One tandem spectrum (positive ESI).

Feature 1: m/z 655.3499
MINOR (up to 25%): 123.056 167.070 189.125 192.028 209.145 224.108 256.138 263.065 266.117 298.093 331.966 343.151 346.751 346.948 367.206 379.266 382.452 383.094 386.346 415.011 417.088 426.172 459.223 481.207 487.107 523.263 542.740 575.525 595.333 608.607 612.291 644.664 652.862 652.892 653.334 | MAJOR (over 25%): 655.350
Best ion formula, uncertain: C28H56NaO15+. This ion alone may not settle the call. RT 198 s.

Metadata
Source: Homo sapiens
MS platform: maXis impact HD
Sample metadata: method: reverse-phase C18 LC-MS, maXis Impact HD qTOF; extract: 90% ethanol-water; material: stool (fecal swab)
Data set: American Gut Phase 1 - Metabolomics
Tags: human, stool, fecal, metabolome
Accession: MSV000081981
